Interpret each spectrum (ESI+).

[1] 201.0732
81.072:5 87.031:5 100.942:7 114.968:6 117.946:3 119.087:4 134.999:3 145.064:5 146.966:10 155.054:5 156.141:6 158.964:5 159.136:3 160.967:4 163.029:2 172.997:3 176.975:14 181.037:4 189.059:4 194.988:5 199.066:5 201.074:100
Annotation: Likely inorganic or metal-containing ion. A better scan would help confirm this. Elutes at 101 s.

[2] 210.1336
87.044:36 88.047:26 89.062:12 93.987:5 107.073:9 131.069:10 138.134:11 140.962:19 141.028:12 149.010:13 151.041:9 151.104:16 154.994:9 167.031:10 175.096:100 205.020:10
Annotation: Ion C8H20NO5+, likely [M+NH4]+ of C8H16O5; structure open. A better scan would help confirm this. Elutes at 75 s.
Annotated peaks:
  175.096 = C8H15O4+ (H2O + NH3 lost)
  131.069 = C6H11O3+ (C2H9NO2 lost)
  87.044 = C4H7O2+
Ranked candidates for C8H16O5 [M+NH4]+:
  2-[2-[2-(2-hydroxyethoxy)ethoxy]ethoxy]acetaldehyde, O=CCOCCOCCOCCO (15%)
  1,4,7,10-tetraoxacyclododecan-2-ol, OC1COCCOCCOCCO1 (5%)
  2-[2-(2-hydroxyethoxy)ethoxy]ethyl acetate, CC(=O)OCCOCCOCCO (5%)
  not listed (75%)

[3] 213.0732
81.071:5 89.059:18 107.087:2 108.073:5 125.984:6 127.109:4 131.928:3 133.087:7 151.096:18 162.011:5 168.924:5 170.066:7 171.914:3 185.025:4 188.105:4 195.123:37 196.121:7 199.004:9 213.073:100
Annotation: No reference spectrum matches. Formula: undetermined. Losses from the precursor: HNCO to 170.066. Elutes at 125 s.

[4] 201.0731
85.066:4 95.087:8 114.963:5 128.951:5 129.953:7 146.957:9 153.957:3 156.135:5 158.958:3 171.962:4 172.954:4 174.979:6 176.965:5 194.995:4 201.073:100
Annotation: Likely inorganic or metal-containing ion. A better scan would help confirm this. Elutes at 103 s.

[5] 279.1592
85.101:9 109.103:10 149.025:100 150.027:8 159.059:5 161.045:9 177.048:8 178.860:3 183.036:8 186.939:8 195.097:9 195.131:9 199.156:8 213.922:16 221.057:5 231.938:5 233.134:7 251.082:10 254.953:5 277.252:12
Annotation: Ion C16H23O4+, likely [M+H]+ of C16H22O4; structure open. Elutes at 79 s.

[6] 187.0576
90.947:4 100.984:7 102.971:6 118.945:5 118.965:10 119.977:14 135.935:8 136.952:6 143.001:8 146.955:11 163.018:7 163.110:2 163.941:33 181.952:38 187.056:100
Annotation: Tentative composition C6H12NaO5+. This spectrum alone may not be enough to confirm it. Elutes at 77 s.

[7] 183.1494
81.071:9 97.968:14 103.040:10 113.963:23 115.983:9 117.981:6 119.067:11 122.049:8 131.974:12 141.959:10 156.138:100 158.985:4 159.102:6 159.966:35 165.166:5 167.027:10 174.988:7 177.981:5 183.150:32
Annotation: Ion C10H19N2O+, likely [M+H]+ of C10H18N2O; structure open. Elutes at 89 s.

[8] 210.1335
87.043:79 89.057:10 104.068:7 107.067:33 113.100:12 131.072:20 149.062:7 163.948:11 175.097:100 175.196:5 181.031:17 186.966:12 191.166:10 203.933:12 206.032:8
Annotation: Ion C8H20NO5+, likely [M+NH4]+ of C8H16O5; structure open. A better scan would help confirm this. Elutes at 105 s.
Annotated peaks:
  175.097 = C8H15O4+ (H2O + NH3 lost)
  87.043 = C4H7O2+
Ranked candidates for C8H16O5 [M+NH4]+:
  2-[2-[2-(2-hydroxyethoxy)ethoxy]ethoxy]acetaldehyde, O=CCOCCOCCOCCO (15%)
  1,4,7,10-tetraoxacyclododecan-2-ol, OC1COCCOCCOCCO1 (5%)
  2-[2-(2-hydroxyethoxy)ethoxy]ethyl acetate, CC(=O)OCCOCCOCCO (5%)
  not listed (75%)

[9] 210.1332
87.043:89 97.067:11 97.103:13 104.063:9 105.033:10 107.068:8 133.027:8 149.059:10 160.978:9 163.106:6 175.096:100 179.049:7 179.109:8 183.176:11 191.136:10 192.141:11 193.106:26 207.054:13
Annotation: Tentative composition C8H20NO5+. Elutes at 74 s.
Annotated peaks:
  193.106 = C8H17O5+ (NH3 lost)
  175.096 = C8H15O4+ (H2O + NH3 lost)
  105.033 = C7H5O+
  87.043 = C4H7O2+

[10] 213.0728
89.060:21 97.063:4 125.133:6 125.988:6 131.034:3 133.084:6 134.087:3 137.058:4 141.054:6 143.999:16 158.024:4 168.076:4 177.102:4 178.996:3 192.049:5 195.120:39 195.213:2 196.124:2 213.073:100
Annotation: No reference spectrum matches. Formula: undetermined. Elutes at 127 s.

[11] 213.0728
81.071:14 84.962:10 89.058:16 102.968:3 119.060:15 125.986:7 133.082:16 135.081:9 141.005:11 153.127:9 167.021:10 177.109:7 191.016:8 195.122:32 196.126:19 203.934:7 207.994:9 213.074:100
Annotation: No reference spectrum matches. Formula: undetermined. Elutes at 111 s.

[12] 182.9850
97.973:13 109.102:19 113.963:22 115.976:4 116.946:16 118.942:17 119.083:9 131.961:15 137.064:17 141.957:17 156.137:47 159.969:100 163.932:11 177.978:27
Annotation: Likely inorganic or metal-containing ion. Elutes at 133 s.

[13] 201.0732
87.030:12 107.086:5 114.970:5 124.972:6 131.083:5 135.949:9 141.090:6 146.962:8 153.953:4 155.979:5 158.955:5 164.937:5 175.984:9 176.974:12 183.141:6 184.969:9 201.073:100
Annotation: Likely inorganic or metal-containing ion. A better scan would help confirm this. Elutes at 102 s.

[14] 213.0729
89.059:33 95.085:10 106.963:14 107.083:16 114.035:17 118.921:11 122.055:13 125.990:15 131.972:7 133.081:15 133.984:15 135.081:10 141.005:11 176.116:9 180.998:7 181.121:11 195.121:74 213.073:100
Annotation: Tentative composition C8H14NaO5+. This spectrum alone may not be enough to confirm it. Elutes at 107 s.

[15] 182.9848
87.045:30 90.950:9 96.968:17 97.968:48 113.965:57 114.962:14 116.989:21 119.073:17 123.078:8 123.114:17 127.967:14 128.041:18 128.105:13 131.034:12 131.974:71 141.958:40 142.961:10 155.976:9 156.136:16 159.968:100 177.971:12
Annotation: Likely inorganic or metal-containing ion. A better scan would help confirm this. Elutes at 77 s.

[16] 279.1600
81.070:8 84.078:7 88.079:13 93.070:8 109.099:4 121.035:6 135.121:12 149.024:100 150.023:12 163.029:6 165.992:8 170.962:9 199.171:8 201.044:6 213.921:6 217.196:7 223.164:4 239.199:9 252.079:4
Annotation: Ion C16H23O4+, likely [M+H]+ of C16H22O4; structure open. Class: Benzene and substituted derivatives. Elutes at 83 s.
Annotated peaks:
  149.024 = C8H5O3+
  93.070 = C7H9+
  81.070 = C6H9+
Ranked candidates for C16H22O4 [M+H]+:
  Dibutyl phthalate, CCCCOC(=O)c1ccccc1C(=O)OCCCC (16%)
  not listed (84%)

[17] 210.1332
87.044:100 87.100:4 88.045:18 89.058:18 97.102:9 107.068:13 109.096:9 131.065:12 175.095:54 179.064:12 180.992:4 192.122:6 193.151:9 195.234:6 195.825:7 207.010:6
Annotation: Composition C8H20NO5+; not identified further. A better scan would help confirm this. Elutes at 71 s.

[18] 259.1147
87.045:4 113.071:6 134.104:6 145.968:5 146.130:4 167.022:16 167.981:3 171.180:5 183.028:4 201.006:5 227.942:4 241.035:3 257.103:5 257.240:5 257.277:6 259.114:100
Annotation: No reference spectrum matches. Formula: undetermined. Elutes at 132 s.

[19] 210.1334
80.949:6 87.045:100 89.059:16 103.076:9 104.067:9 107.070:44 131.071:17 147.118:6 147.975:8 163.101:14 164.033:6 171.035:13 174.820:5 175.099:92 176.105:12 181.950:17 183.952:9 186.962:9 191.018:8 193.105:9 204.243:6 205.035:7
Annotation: Composition C8H20NO5+; not identified further. A better scan would help confirm this. Elutes at 72 s.
Annotated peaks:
  131.071 = C6H11O3+ (C2H9NO2 lost)
  107.070 = C4H11O3+
  89.059 = C4H9O2+
  87.045 = C4H7O2+

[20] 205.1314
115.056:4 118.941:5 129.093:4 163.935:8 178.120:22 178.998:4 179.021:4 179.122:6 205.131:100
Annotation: Composition C10H18N2NaO+; not identified further. A better scan would help confirm this. Elutes at 97 s.

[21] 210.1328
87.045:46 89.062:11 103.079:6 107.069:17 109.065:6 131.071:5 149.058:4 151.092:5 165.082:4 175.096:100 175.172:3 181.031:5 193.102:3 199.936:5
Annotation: Ion C8H20NO5+, likely [M+NH4]+ of C8H16O5; structure open. A better scan would help confirm this. Elutes at 73 s.
Annotated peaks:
  175.096 = C8H15O4+ (H2O + NH3 lost)
  109.065 = C7H9O+
  107.069 = C4H11O3+
  87.045 = C4H7O2+
Ranked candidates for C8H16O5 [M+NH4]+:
  2-[2-[2-(2-hydroxyethoxy)ethoxy]ethoxy]acetaldehyde, O=CCOCCOCCOCCO (15%)
  1,4,7,10-tetraoxacyclododecan-2-ol, OC1COCCOCCOCCO1 (5%)
  2-[2-(2-hydroxyethoxy)ethoxy]ethyl acetate, CC(=O)OCCOCCOCCO (5%)
  not listed (75%)

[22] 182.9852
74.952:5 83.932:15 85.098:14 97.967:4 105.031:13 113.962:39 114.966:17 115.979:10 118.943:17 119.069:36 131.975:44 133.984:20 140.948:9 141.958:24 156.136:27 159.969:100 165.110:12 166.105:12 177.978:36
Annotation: Likely inorganic or metal-containing ion. Elutes at 124 s.

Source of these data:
MS platform: maXis
Study design: Human fecal swab extracts from a citizen-science cohort were profiled by untargeted LC-MS/MS to explore the stool metabolome. Samples were chosen to contrast antibiotic use history and the number of different plants eaten per week. Swab and solvent blanks were run alongside the samples.
Run type: blank
Dataset: AMG 500 09202016
Accession: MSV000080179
